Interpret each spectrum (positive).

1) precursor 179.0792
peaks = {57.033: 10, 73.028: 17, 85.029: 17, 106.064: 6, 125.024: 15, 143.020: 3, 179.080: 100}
Tentative composition C7H12N2NaO2+. Another ion of the same compound would help confirm this. Estimated probability 0.80. Eluted at 0.4 min.

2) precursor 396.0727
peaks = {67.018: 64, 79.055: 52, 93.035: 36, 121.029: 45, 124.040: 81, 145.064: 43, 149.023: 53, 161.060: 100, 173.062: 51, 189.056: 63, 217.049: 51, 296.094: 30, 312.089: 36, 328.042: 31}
By mass alone: 79.055 C6H7+. Formula candidates: C17H18NO8S+ (100% of fragment height); C20H14NO8+ (95% of fragment height). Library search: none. Eluted at 0.5 min.

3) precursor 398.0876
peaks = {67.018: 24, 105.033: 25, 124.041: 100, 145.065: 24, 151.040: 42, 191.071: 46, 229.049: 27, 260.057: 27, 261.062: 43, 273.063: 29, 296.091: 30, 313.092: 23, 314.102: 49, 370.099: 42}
Formula candidates: C18H18FKN3O4+ (100% of fragment height). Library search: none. Eluted at 0.6 min.

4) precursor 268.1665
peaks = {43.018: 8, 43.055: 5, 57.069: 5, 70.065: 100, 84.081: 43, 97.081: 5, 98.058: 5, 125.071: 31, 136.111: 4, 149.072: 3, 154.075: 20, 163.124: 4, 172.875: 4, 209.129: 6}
Likely formula C13H21N3O3 ([M+H]+, ion C13H22N3O3+). Likely class: Carboxylic acids and derivatives. A better scan would help confirm this. Estimated probability 0.88. Eluted at 0.7 min.
Structure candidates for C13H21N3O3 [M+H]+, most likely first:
0.18 CC(=O)NCCCCC1NC(=O)C2CCCN2C1=O (in silico)
0.82 other

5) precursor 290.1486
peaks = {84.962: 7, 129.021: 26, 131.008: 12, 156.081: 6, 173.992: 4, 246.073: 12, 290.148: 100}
Likely formula C13H21N3O3 ([M+Na]+, ion C13H21N3NaO3+). Likely class: Carboxylic acids and derivatives. Another ion of the same compound would help confirm this. Estimated probability 0.88. Eluted at 0.7 min.

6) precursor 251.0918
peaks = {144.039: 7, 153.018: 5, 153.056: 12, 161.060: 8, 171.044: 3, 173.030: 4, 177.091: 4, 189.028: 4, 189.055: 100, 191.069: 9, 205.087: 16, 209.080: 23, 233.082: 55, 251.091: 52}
Precursor loses H2O to 233.082, C2H2O to 209.080, CH2O2 to 205.087. Main product ions: 233.082 C13H13O4+, 209.080 C11H13O4+, 205.087 C12H13O3+, 191.069 C11H11O3+, 189.055 C11H9O3+, 161.060 C10H9O2+. Likely Citrinin, CC1=C2C(=COC(C)C2C)C(=O)C(C(=O)O)=C1O (C13H14O5, [M+H]+). Estimated probability 0.88. Eluted at 0.9 min.
Structure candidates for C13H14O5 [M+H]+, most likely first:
0.88 Citrinin, CC1=C2C(=COC(C)C2C)C(=O)C(C(=O)O)=C1O
0.12 other

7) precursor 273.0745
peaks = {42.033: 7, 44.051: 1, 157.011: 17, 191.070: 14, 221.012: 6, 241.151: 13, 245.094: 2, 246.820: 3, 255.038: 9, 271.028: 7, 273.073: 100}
Composition C13H14NaO5+; not identified further. Another ion of the same compound would help confirm this. Eluted at 0.9 min.

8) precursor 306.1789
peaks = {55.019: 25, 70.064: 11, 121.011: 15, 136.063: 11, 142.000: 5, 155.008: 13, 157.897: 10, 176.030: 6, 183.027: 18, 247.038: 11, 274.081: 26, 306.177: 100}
Tentative composition C14H25N3NaO3+. Another ion of the same compound would help confirm this. Eluted at 1.0 min.

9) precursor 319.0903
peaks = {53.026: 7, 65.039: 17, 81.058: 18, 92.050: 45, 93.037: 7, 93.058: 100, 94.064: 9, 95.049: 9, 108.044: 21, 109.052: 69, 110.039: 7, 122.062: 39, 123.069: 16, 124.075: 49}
By mass alone: 65.039 C5H5+. No formula scored well. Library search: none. Eluted at 1.1 min.

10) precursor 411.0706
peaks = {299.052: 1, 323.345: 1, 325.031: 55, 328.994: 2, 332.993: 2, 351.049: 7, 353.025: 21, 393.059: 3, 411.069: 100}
Precursor loses C2H4O2 to 351.049. Likely formula C19H16O9 ([M+Na]+, ion C19H16NaO9+). Another ion of the same compound would help confirm this. Estimated probability 0.85. Eluted at 1.3 min.

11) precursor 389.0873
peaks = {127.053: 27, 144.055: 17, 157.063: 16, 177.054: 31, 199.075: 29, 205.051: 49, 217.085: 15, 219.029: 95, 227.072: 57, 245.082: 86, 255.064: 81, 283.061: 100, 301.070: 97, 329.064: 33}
Precursor loses C2H4O2 to 329.064. Main product ions: 301.070 C16H13O6+, 283.061 C16H11O5+, 255.064 C15H11O4+, 245.082 C14H13O4+, 227.072 C14H11O3+, 219.029 C11H7O5+. Likely formula C19H16O9 ([M+H]+, ion C19H17O9+). Estimated probability 0.90. Eluted at 1.3 min.

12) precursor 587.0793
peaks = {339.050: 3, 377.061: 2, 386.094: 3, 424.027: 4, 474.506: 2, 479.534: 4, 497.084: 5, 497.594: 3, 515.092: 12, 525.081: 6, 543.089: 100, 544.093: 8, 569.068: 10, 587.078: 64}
Precursor loses H2O to 569.068, CO2 to 543.089. Tentative composition C28H20NaO13+. Another ion of the same compound would help confirm this. Estimated probability 0.78. Eluted at 1.6 min.

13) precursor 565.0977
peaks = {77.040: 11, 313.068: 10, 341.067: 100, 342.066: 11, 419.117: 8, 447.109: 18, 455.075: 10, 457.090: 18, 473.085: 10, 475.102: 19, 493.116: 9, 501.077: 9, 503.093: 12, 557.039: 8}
Main product ions: 503.093 C27H19O10+, 475.102 C26H19O9+, 457.090 C26H17O8+, 447.109 C25H19O8+. Tentative composition C28H21O13+. Estimated probability 0.79. Eluted at 1.6 min.

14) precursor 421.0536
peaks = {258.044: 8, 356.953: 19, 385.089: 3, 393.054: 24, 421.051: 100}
Likely formula C20H14O9 ([M+Na]+, ion C20H14NaO9+). Another ion of the same compound would help confirm this. Estimated probability 0.90. Eluted at 1.6 min.

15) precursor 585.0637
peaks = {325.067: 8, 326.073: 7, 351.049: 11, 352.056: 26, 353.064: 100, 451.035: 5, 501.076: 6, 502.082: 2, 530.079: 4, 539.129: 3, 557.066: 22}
Precursor loses CO to 557.066. Formula candidates: C28H18NaO13+ (88% of fragment height). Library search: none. Eluted at 1.6 min.

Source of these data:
Organism or sample type: Penicillium phoeniceum
MS platform: 6545 Q-TOF LC/MS
Study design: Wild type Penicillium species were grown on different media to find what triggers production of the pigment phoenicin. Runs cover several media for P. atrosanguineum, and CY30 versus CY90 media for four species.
Time: 11 days
Extract: diluted in acetonitrile
Strain: CBS 249.31
Medium: CY90
Genotype: wild type
Dataset: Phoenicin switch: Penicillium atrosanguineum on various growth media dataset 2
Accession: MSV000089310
